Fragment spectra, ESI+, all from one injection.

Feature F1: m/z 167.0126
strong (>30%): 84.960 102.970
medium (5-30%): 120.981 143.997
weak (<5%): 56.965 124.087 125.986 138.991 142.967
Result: Likely inorganic or metal-containing ion. tR 6.3 min.

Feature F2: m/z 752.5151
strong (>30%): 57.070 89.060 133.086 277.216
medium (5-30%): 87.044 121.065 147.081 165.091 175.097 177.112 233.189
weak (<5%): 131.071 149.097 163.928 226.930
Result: [M+NH4]+ of C38H70O13, probably CC(C)(C)CC(C)(C)c1ccc(OCCOCCOCCOCCOCCOCCOCCOCCOCCOCCOCCOCCO)cc1. tR 6.3 min.
Ranked candidates for C38H70O13 [M+NH4]+: CC(C)(C)CC(C)(C)c1ccc(OCCOCCOCCOCCOCCOCCOCCOCCOCCOCCOCCOCCO)cc1 75% | CCCCCCCCc1ccc(OCCOCCOCCOCCOCCOCCOCCOCCOCCOCCOCCOCCO)cc1 4% | something else 21%
Peak formulas, by exact mass: 57.070 C4H9+ (piece *C(C)(C)C) | 87.044 C4H7O2+ | 89.060 C4H9O2+ (piece *CCOCCO) | 121.065 C8H9O+ | 131.071 C6H11O3+ | 133.086 C6H13O3+ (piece *CCOCCOCCO) | 147.081 C10H11O+ | 149.097 C10H13O+ | 165.091 C10H13O2+ | 175.097 C8H15O4+ | 177.112 C8H17O4+ (piece *CCOCCOCCOCCO) | 233.189 C16H25O+ (piece *CCOc1ccc(C(C)(C)CC(C)(C)C)cc1) | 277.216 C18H29O2+ (piece *CCOCCOc1ccc(C(C)(C)CC(C)(C)C)cc1)

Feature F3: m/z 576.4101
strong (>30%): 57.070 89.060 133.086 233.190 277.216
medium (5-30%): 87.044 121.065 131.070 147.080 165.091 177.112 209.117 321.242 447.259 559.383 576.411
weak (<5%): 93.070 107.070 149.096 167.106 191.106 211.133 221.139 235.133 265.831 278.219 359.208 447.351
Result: [M+NH4]+ of C30H54O9; best candidate, uncertain: Anapoe-X-114, CC(C)(C)CC(C)(C)c1ccc(OCCOCCOCCOCCOCCOCCOCCOCCO)cc1. tR 6.3 min.
Ranked candidates for C30H54O9 [M+NH4]+: Anapoe-X-114, CC(C)(C)CC(C)(C)c1ccc(OCCOCCOCCOCCOCCOCCOCCOCCO)cc1 54% | CCCCCCCCc1ccc(OCCOCCOCCOCCOCCOCCOCCOCCO)cc1 11% | something else 35%
Peak formulas, by exact mass: 57.070 C4H9+ | 87.044 C4H7O2+ | 89.060 C4H9O2+ | 121.065 C8H9O+ | 131.070 C6H11O3+ | 133.086 C6H13O3+ | 147.080 C10H11O+ | 149.096 C10H13O+ | 165.091 C10H13O2+ | 177.112 C8H17O4+ | 209.117 C12H17O3+ | 233.190 C16H25O+ | 277.216 C18H29O2+ | 447.259 C22H39O9+ | 559.383 C30H55O9+ (NH3 lost) | 576.411 C30H58NO9+ (precursor)

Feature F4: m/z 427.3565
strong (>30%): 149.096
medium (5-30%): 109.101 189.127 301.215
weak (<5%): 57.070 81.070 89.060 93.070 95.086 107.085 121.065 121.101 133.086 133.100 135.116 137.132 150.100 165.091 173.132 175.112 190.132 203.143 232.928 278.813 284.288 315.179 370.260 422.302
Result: C29H47O2+; most likely C29H46O2 as [M+H]+. No structure assigned. tR 6.4 min.
Ranked candidates for C29H46O2 [M+H]+: CC(C)=CCCC(C)=CCCC(C)CCCC1(C)CCc2c(C)c(O)c(C)c(C)c2O1 14% | CC(=CCCC1(C)CCc2c(C)cc(C)c(C)c2O1)CCC=C(C)CCCC(C)CO (in silico) 9% | something else 77%
Peak formulas, by exact mass: 109.101 C8H13+ | 149.096 C10H13O+ | 189.127 C13H17O+ | 301.215 C20H29O2+

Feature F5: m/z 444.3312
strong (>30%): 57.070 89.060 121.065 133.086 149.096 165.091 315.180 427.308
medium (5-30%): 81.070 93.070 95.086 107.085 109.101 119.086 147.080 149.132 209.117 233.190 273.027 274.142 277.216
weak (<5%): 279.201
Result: [M+NH4]+ of C24H42O6, probably CC(C)(C)CC(C)(C)c1ccc(OCCOCCOCCOCCOCCO)cc1. tR 6.4 min.
Ranked candidates for C24H42O6 [M+NH4]+: CC(C)(C)CC(C)(C)c1ccc(OCCOCCOCCOCCOCCO)cc1 76% | something else 24%
Peak formulas, by exact mass: 57.070 C4H9+ (piece *C(C)(C)C) | 81.070 C6H9+ | 93.070 C7H9+ | 95.086 C7H11+ | 107.085 C8H11+ | 109.101 C8H13+ | 119.086 C9H11+ | 121.065 C8H9O+ | 147.080 C10H11O+ | 149.096 C10H13O+ | 149.132 C11H17+ | 165.091 C10H13O2+ | 209.117 C12H17O3+ | 233.190 C16H25O+ (piece *CCOc1ccc(C(C)(C)CC(C)(C)C)cc1) | 315.180 C16H27O6+ (piece *c1ccc(OCCOCCOCCOCCOCCO)cc1)

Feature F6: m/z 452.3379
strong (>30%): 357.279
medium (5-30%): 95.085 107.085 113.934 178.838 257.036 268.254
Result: [M+NH4]+ of C26H42O5; a weak lead is CC(=O)OC1CCC2(C)C(CCC3C2CC(O)C2(C)C(C(C)CCC(=O)O)CCC32)C1 or something close to it. This scan alone may not settle the call. tR 6.5 min.
Ranked candidates for C26H42O5 [M+NH4]+: CC(=O)OC1CC2CC(O)CCC2(C)C2CCC3(C)C(C(C)CCC(=O)O)CCC3C12 10% | CC(=O)OC1CCC2(C)C(CCC3C2CC(O)C2(C)C(C(C)CCC(=O)O)CCC32)C1 9% | CC(=O)OC1CCC2(C)C(C1)CC(O)C1C2CCC2(C)C(C(C)CCC(=O)O)CCC12 8% | CC(=O)OC1CC2C(CCC3CC(O)CCC32C)C2CCC(C(C)CCC(=O)O)C12C 5% | something else 68%
Peak formulas, by exact mass: 95.085 C7H11+ | 107.085 C8H11+ | 357.279 C24H37O2+ (C2H9NO3 lost)

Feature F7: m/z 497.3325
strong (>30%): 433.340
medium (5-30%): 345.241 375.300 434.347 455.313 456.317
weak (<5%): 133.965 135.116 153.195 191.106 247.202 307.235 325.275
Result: Tentative formulas, best first: C25H45N4O6+ 0.09. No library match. tR 6.5 min.

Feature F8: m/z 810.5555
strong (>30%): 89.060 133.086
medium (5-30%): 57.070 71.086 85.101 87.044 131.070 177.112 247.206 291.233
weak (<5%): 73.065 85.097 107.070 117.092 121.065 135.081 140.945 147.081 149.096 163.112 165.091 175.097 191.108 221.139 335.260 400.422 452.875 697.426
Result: [M+NH4]+ of C41H76O14; a weak lead is CCCCCCCCCc1ccc(OCCOCCOCCOCCOCCOCCOCCOCCOCCOCCOCCOCCOCCO)cc1 or something close to it. tR 6.7 min.
Ranked candidates for C41H76O14 [M+NH4]+: CCCCCCCCCc1ccc(OCCOCCOCCOCCOCCOCCOCCOCCOCCOCCOCCOCCOCCO)cc1 23% | CCCCCCC(C)(C)c1ccc(OCCOCCOCCOCCOCCOCCOCCOCCOCCOCCOCCOCCOCCO)cc1 5% | CCC(C)CCC(CC)c1ccc(OCCOCCOCCOCCOCCOCCOCCOCCOCCOCCOCCOCCOCCO)cc1 5% | CCCCCC(C)(CC)c1ccc(OCCOCCOCCOCCOCCOCCOCCOCCOCCOCCOCCOCCOCCO)cc1 3% | something else 64%
Peak formulas, by exact mass: 57.070 C4H9+ | 71.086 C5H11+ | 85.101 C6H13+ | 87.044 C4H7O2+ | 89.060 C4H9O2+ | 121.065 C8H9O+ | 131.070 C6H11O3+ | 133.086 C6H13O3+ | 177.112 C8H17O4+ | 247.206 C17H27O+ | 291.233 C19H31O2+

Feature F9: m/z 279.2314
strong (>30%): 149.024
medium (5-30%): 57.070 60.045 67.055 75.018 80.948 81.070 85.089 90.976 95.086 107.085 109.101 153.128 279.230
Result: Ion formula C18H31O2+; adduct and structure open. Much of the strong signal is not assigned to this ion. tR 6.8 min.

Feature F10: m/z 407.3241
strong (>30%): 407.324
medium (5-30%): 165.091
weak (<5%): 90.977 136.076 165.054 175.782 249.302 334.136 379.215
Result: By mass alone: 165.091 C10H13O2+, 136.076 C8H10NO+. Often a marker: 136.076 (tyrosine immonium); isomers are possible. Formula: undetermined. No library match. tR 6.8 min.

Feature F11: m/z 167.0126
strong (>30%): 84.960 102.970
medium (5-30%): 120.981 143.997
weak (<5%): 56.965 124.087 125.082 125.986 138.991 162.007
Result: Likely inorganic or metal-containing ion. tR 6.8 min.

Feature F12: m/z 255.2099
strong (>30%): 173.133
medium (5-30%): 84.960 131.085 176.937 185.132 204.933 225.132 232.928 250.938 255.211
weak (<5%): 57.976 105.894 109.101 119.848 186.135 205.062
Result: Best ion formula, uncertain: C19H27+. This scan alone may not settle the call. tR 6.8 min.
Ranked candidates: C=C1CCCC2(C)c3ccc(C(C)C)cc3CCC12 as [M+H]+ 29% | 18-Norabieta-8,11,13-trien-4-ol, CC(C)c1ccc2c(c1)CCC1C(C)(O)CCCC21C as [M+H-H2O]+ 23% | C=C1CCC(C)C2c3ccc(C(C)C)cc3CCC12 as [M+H]+ 5% | CC1=CCC2(C)c3ccc(C(C)C)cc3CCC2C1 as [M+H]+ 4% | something else 39%
Peak formulas, by exact mass: 109.101 C8H13+ | 131.085 C10H11+ | 173.133 C13H17+ (C6H10 lost) | 185.132 C14H17+ (C5H10 lost) | 255.211 C19H27+ (precursor)

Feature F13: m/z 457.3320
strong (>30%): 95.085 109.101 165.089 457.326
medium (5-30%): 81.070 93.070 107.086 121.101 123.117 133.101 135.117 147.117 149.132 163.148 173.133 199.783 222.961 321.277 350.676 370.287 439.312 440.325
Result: By mass alone: 173.133 C13H17+, 163.148 C12H19+, 149.132 C11H17+, 147.117 C11H15+, 135.117 C10H15+, 133.101 C10H13+, 123.117 C9H15+, 121.101 C9H13+, 109.101 C8H13+, 107.086 C8H11+, 95.085 C7H11+, 93.070 C7H9+, 81.070 C6H9+. Formula: undetermined. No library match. tR 7.1 min.

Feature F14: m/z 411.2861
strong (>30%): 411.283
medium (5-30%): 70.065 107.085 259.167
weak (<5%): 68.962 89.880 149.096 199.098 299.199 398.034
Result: By mass alone: 149.096 C10H13O+, 107.085 C8H11+, 70.065 C4H8N+. Often a marker: 70.065 (proline immonium); isomers are possible. Formula: undetermined. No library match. tR 7.2 min.

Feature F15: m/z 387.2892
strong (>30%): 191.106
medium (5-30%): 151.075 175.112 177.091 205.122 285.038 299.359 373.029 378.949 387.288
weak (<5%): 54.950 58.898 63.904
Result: Best ion formula, uncertain: C25H39O3+. tR 7.3 min.
Ranked candidates: 11'-Carboxy-gamma-chromanol, Cc1c(O)cc2c(c1C)OC(C)(CCCC(C)CCCC(C)CCC(=O)O)CC2 as [M+H-H2O]+ 25% | CC(=O)C(C)CCCC(C)=CCCC1(C)CCc2c(C)c(O)c(C)c(C)c2O1 as [M+H]+ 6% | something else 69%
Peak formulas, by exact mass: 151.075 C9H11O2+ | 175.112 C12H15O+ | 177.091 C11H13O2+ | 191.106 C12H15O2+ | 205.122 C13H17O2+ | 387.288 C25H39O3+ (precursor)

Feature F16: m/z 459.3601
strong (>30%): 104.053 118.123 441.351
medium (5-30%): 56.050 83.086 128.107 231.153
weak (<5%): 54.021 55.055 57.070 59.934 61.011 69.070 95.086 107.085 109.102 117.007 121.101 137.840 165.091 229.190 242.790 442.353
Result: C25H51N2O3S+; most likely C25H50N2O3S as [M+H]+. No structure assigned. Likely class: Carboxylic acids and derivatives. tR 7.4 min.
Ranked candidates for C25H50N2O3S [M+H]+: CCCCCCCCCCCCCC(=O)NC(CCSC)C(=O)NC(CO)CC(C)C (in silico) 10% | something else 90%
Peak formulas, by exact mass: 56.050 C3H6N+ | 83.086 C6H11+ | 95.086 C7H11+ | 104.053 C4H10NS+ | 109.102 C8H13+ | 118.123 C6H16NO+ | 128.107 C7H14NO+ | 231.153 C11H23N2OS+ | 441.351 C25H49N2O2S+ (H2O lost)

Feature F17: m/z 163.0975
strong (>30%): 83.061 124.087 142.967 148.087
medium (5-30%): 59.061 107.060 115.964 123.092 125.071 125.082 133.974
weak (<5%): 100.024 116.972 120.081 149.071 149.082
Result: Best ion formula, uncertain: C8H11N4+. tR 7.5 min.
Peak formulas, by exact mass: 59.061 C2H7N2+ | 83.061 C4H7N2+ (C4H4N2 lost) | 107.060 C6H7N2+ (C2H4N2 lost) | 123.092 C7H11N2+ (CN2 lost) | 124.087 C6H10N3+ (C2HN lost) | 125.082 C5H9N4+ (C3H2 lost) | 149.082 C7H9N4+ (CH2 lost)

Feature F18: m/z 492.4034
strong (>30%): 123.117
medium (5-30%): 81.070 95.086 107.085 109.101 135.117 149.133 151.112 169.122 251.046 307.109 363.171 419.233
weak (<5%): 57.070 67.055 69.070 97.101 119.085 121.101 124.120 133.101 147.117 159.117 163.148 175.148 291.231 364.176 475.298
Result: C30H54NO4+; most likely C30H50O4 as [M+NH4]+. No structure assigned. tR 7.8 min.
Peak formulas, by exact mass: 81.070 C6H9+ | 95.086 C7H11+ | 107.085 C8H11+ | 109.101 C8H13+ | 123.117 C9H15+ | 135.117 C10H15+ | 149.133 C11H17+ | 151.112 C10H15O+ | 169.122 C10H17O2+

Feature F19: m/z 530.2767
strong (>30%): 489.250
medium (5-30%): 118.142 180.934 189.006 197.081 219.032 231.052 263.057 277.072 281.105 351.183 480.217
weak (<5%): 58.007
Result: Tentative formulas, best first: C26H44NO8S+ 0.14. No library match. tR 7.8 min.

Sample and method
Sample origin: Rattus norvegicus
Instrument: maXis
Study design: Fecal metabolomics of male F344 rats fed a control diet or a prebiotic Test diet, sampled at postnatal days 70 and 91. Some rats were exposed to inescapable tail shock stress before the second sampling. The study asks whether diet and stress change the fecal metabolome.
Preparation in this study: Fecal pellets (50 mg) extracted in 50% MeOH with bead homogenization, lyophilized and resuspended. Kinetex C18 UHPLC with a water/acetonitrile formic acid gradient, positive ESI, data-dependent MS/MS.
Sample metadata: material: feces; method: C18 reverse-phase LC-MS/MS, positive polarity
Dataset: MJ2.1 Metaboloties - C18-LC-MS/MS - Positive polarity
Keywords: MJ2.1 metabolites
